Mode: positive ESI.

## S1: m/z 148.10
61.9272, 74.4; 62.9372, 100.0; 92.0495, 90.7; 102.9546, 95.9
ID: Reads as inorganic or metal-containing ion. This scan alone may not settle the call. Eluted at 11.9 min.

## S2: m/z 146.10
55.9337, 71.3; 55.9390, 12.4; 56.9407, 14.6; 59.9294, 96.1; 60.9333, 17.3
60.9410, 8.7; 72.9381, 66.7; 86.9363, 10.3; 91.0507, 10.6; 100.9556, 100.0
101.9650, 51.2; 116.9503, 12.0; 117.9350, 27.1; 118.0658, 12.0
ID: Reads as inorganic or metal-containing ion. Eluted at 11.9 min.

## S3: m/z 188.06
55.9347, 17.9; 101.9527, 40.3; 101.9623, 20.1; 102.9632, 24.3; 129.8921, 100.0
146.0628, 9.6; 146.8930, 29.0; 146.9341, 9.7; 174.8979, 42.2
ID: Reads as inorganic or metal-containing ion. Eluted at 11.9 min.

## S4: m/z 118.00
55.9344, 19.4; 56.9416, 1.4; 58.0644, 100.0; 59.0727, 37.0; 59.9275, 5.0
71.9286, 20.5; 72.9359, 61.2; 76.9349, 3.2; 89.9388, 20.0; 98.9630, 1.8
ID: Reads as inorganic or metal-containing ion. Eluted at 11.9 min.

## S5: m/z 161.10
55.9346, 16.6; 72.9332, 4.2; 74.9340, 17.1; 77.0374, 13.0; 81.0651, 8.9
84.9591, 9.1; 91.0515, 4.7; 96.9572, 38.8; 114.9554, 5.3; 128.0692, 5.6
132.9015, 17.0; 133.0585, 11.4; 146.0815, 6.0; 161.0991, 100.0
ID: Reads as inorganic or metal-containing ion. This scan alone may not settle the call. Eluted at 11.8 min.

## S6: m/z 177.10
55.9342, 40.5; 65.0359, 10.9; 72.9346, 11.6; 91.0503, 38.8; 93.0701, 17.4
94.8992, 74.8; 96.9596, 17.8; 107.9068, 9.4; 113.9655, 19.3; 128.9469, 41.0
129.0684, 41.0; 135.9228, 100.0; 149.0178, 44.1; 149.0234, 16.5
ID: Reads as inorganic or metal-containing ion. This scan alone may not settle the call. Eluted at 11.9 min.

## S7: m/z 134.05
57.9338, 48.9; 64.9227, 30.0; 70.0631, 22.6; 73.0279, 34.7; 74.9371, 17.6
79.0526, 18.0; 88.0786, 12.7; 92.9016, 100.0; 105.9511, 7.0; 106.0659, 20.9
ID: Reads as inorganic or metal-containing ion. This scan alone may not settle the call. Eluted at 11.9 min.

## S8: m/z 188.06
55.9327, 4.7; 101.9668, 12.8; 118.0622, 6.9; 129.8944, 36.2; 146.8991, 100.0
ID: Reads as inorganic or metal-containing ion. This scan alone may not settle the call. Eluted at 11.9 min.

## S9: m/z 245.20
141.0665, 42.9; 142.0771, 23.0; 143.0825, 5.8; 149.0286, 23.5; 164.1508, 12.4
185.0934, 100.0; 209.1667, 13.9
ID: Reads as inorganic or metal-containing ion. This scan alone may not settle the call. Eluted at 11.9 min.

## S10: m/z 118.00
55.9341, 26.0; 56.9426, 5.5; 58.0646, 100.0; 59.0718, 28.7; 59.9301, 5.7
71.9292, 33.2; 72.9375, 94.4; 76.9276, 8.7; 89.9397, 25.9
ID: Reads as inorganic or metal-containing ion. Eluted at 11.9 min.

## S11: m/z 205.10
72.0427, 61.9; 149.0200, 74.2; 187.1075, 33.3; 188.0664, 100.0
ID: Reads as inorganic or metal-containing ion. This scan alone may not settle the call. Eluted at 11.9 min.

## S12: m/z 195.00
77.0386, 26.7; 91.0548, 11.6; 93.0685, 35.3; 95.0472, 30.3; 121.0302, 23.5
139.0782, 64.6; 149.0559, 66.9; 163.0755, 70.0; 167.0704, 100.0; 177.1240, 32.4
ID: No confident match or formula. Eluted at 11.9 min.

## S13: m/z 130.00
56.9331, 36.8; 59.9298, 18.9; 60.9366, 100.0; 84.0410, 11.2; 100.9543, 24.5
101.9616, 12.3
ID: Reads as inorganic or metal-containing ion. This scan alone may not settle the call. Eluted at 11.9 min.

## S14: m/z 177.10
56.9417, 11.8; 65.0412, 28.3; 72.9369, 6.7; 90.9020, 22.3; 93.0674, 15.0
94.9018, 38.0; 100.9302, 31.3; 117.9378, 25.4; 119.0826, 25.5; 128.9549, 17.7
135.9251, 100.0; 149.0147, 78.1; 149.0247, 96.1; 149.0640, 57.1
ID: Reads as inorganic or metal-containing ion. This scan alone may not settle the call. Eluted at 11.9 min.

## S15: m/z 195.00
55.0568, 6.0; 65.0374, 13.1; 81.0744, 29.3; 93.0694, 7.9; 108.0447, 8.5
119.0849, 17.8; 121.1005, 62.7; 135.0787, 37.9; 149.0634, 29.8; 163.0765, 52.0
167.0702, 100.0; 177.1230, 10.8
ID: No confident match or formula. Eluted at 11.9 min.

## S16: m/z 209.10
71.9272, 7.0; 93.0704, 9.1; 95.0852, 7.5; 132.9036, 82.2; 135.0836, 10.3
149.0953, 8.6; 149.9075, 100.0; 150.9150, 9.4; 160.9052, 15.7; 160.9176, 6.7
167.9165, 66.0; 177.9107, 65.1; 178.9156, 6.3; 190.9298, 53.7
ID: Reads as inorganic or metal-containing ion. Eluted at 11.9 min.

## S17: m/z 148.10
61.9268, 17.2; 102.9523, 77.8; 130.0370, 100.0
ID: Reads as inorganic or metal-containing ion. This scan alone may not settle the call. Eluted at 11.9 min.

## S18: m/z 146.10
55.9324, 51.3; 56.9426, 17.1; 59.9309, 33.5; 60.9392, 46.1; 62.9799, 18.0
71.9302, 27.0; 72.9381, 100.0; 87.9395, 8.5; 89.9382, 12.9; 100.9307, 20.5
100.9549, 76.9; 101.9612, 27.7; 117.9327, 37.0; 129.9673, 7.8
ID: Reads as inorganic or metal-containing ion. Eluted at 11.8 min.

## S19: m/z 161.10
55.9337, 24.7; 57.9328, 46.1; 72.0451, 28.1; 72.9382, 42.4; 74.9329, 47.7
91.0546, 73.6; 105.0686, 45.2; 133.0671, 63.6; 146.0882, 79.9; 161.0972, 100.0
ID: Reads as inorganic or metal-containing ion. This scan alone may not settle the call. Eluted at 11.9 min.

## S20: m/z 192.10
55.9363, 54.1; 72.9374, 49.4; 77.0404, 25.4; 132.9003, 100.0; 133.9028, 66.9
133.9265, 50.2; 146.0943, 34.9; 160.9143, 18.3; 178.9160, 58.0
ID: Reads as inorganic or metal-containing ion. Eluted at 11.9 min.

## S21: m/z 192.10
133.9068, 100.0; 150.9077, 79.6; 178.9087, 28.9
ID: Reads as inorganic or metal-containing ion. This scan alone may not settle the call. Eluted at 11.9 min.

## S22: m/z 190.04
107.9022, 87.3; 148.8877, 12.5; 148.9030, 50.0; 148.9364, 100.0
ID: Reads as inorganic or metal-containing ion. This scan alone may not settle the call. Eluted at 11.8 min.

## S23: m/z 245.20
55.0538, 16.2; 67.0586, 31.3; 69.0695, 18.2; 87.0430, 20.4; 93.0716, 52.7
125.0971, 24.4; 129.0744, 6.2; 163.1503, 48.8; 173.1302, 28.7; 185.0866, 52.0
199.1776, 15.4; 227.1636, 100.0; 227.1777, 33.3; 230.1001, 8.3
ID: Reads as inorganic or metal-containing ion. This scan alone may not settle the call. Eluted at 11.9 min.

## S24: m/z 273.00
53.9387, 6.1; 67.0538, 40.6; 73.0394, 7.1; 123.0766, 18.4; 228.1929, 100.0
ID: Reads as inorganic or metal-containing ion. This scan alone may not settle the call. Eluted at 11.9 min.

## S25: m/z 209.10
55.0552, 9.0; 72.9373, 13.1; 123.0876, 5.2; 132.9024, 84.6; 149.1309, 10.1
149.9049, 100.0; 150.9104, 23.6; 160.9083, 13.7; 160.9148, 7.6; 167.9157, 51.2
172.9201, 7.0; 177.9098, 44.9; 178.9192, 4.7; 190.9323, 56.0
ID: Reads as inorganic or metal-containing ion. Eluted at 11.9 min.

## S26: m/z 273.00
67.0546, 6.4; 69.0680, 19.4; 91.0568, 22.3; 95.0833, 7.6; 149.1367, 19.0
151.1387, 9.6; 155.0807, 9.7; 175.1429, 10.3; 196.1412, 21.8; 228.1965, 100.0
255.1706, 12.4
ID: Reads as inorganic or metal-containing ion. This scan alone may not settle the call. Eluted at 11.9 min.

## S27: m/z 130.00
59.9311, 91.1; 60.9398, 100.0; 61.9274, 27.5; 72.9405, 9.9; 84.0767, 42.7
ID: Reads as inorganic or metal-containing ion. This scan alone may not settle the call. Eluted at 11.9 min.

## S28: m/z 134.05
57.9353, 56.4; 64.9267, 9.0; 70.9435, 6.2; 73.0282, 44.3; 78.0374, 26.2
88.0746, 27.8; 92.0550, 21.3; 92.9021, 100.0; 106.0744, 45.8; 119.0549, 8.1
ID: Reads as inorganic or metal-containing ion. This scan alone may not settle the call. Eluted at 11.8 min.

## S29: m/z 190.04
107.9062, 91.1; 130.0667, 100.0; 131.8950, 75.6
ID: Reads as inorganic or metal-containing ion. This scan alone may not settle the call. Eluted at 11.9 min.

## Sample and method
Sample origin: Mus musculus
MS platform: ABI Sciex 5600 TripleTOF
Genotype: wild type
Material: serum
Treatment: none (chow diet)
Study: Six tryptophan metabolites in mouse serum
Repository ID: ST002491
